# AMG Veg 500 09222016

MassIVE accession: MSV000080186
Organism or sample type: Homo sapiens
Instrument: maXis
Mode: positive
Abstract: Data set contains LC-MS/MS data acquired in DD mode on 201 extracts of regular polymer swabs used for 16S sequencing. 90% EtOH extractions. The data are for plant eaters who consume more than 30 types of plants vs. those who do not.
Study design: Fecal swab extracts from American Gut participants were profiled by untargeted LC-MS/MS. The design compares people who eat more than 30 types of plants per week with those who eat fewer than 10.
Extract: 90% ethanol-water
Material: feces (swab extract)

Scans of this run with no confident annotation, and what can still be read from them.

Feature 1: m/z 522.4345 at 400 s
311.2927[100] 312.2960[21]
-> Ion formula C28H60NO7+; adduct and structure open. Some main peaks are unassigned, so the spectrum may be mixed.

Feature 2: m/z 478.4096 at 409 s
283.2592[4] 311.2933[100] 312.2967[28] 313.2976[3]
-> Ion formula C26H56NO6+; adduct and structure open. A better scan would help confirm this. Some main peaks are unassigned, so the spectrum may be mixed.

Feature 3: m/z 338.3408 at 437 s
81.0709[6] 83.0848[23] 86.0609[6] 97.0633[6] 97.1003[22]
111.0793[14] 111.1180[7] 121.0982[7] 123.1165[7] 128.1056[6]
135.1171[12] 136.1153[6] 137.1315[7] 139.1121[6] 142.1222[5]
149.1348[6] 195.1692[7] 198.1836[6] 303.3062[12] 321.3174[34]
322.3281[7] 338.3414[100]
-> Unknown.

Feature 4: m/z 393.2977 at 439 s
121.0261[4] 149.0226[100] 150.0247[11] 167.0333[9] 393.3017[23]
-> Ion C22H42NaO4+, likely [M+Na]+ of C22H42O4; structure open.

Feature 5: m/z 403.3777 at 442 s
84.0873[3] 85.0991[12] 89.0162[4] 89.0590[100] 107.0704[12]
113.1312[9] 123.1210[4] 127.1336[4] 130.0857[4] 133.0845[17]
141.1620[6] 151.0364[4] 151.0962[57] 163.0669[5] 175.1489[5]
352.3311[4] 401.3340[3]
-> Ion C24H51O4+, likely [M+H]+ of C24H50O4; structure open. A better scan would help confirm this.
Chance of each structure for C24H50O4 [M+H]+: 2-[2-(2-octadecoxyethoxy)ethoxy]ethanol, CCCCCCCCCCCCCCCCCCOCCOCCOCCO: 0.31 | 1-[2-[2-(2-nonoxyethoxy)ethoxy]ethoxy]nonane, CCCCCCCCCOCCOCCOCCOCCCCCCCCC: 0.03 | other: 0.66
Assigned peaks: 141.1620: C10H21+ | 113.1312: C8H17+

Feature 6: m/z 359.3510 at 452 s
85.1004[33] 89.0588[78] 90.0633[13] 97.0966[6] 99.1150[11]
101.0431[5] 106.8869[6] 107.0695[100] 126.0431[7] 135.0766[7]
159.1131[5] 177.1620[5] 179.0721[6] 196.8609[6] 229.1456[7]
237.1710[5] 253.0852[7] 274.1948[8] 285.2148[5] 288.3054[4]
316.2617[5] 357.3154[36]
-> Ion C22H47O3+, likely [M+H]+ of C22H46O3; structure open. A better scan would help confirm this.
Chance of each structure for C22H46O3 [M+H]+: 2-(2-octadecoxyethoxy)ethanol, CCCCCCCCCCCCCCCCCCOCCOCCO: 0.44 | 2-[2-(16-methylheptadecoxy)ethoxy]ethanol, CC(C)CCCCCCCCCCCCCCCOCCOCCO: 0.05 | other: 0.51
Assigned peaks: 177.1620: C13H21+ | 107.0695: C4H11O3+ | 99.1150: C7H15+ | 85.1004: C6H13+

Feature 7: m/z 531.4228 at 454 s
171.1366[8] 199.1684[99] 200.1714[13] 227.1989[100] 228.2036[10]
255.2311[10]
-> Ion formula probably C30H59O7+.
Chance of each structure for C30H58O7 [M+H]+: CCCCCCCCCCCC(=O)OCCOCCOCCOCCOC(=O)CCCCCCCCC: 0.48 | other: 0.52
Assigned peaks: 255.2311: C16H31O2+ | 227.1989: C14H27O2+ | 199.1684: C12H23O2+ | 171.1366: C10H19O2+

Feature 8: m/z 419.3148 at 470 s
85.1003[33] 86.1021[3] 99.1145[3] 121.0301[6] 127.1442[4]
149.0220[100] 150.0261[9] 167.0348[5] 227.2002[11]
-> Ion C26H43O4+, likely [M+H]+ of C26H42O4; structure open. Class: Benzene and substituted derivatives. A better scan would help confirm this.
Chance of each structure for C26H42O4 [M+H]+: Diisononyl phthalate, CC(C)CCCCCCOC(=O)c1ccccc1C(=O)OCCCCCCC(C)C: 0.24 | Octyl decyl phthalate, CCCCCCCCCCOC(=O)c1ccccc1C(=O)OCCCCCCCC: 0.05 | Dinonyl phthalate, CCCCCCCCCOC(=O)c1ccccc1C(=O)OCCCCCCCCC: 0.03 | other: 0.68
Assigned peaks: 149.0220: C8H5O3+ | 85.1003: C6H13+

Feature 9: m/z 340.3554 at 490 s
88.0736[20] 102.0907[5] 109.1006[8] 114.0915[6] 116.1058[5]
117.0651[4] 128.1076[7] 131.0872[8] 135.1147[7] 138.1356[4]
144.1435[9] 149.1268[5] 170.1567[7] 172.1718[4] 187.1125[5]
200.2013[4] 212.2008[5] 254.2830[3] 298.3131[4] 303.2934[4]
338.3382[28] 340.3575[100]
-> Unassigned.

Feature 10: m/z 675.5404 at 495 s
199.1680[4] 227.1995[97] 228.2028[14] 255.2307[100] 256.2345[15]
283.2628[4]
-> Ion formula probably C38H75O9+. This ion alone may not settle the call.
Assigned peaks: 255.2307: C16H31O2+ | 227.1995: C14H27O2+

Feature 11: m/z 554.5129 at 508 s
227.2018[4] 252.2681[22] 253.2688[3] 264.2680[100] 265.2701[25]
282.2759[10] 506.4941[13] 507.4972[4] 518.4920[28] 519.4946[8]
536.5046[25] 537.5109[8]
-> Ion formula C34H68NO4+; adduct and structure open. A better scan would help confirm this.

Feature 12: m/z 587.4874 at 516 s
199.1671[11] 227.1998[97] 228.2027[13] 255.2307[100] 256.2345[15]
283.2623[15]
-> Ion formula probably C34H67O7+.
Assigned peaks: 283.2623: C18H35O2+ | 255.2307: C16H31O2+ | 227.1998: C14H27O2+ | 199.1671: C12H23O2+

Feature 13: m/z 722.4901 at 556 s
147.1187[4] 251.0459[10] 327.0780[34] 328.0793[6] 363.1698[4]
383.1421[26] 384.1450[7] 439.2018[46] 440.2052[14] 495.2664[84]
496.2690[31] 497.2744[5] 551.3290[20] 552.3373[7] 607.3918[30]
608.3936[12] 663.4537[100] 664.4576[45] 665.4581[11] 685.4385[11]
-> Ion formula probably C44H69NO5P+.

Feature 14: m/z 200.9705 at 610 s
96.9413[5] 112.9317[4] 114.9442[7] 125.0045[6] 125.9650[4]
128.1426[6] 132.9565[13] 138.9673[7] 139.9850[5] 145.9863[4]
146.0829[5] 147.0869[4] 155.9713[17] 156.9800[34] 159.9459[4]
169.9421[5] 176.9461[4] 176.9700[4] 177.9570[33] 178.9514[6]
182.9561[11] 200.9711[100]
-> Likely inorganic or metal-containing ion.

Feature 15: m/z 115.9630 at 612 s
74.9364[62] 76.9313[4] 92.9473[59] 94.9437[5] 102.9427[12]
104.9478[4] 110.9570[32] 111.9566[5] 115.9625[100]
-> Likely inorganic or metal-containing ion.

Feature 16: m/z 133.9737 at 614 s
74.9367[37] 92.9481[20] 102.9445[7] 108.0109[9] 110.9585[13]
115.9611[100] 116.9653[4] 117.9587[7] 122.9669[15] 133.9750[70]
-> Likely inorganic or metal-containing ion.

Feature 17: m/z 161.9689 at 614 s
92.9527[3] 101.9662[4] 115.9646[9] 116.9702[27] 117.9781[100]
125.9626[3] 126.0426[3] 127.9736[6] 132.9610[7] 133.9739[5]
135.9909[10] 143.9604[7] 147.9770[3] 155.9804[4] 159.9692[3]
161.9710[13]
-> Likely inorganic or metal-containing ion.

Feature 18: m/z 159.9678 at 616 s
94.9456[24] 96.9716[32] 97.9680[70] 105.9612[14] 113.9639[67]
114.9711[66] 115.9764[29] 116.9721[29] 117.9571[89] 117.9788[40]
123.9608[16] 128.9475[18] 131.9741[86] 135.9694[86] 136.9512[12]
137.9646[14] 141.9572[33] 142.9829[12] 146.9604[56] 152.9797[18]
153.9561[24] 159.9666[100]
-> Likely inorganic or metal-containing ion. A better scan would help confirm this.

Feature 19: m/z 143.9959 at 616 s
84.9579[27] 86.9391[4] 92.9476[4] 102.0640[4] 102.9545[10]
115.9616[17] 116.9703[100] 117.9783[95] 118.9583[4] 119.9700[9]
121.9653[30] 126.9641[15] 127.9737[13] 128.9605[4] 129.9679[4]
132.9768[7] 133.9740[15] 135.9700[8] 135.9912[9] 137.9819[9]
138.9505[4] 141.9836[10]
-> Likely inorganic or metal-containing ion.

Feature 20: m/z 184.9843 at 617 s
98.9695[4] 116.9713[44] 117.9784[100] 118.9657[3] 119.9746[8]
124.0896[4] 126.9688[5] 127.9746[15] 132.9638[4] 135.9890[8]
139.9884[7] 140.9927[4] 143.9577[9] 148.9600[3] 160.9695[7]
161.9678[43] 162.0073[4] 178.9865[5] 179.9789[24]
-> Likely inorganic or metal-containing ion.

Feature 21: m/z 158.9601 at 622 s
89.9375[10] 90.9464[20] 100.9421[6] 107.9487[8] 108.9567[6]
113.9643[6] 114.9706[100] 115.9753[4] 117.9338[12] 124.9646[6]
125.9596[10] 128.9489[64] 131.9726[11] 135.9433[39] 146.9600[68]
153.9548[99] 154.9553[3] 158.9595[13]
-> Likely inorganic or metal-containing ion.

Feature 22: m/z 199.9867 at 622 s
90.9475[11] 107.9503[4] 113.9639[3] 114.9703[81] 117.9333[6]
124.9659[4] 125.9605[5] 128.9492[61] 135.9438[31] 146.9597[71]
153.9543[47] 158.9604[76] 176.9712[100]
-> Likely inorganic or metal-containing ion.
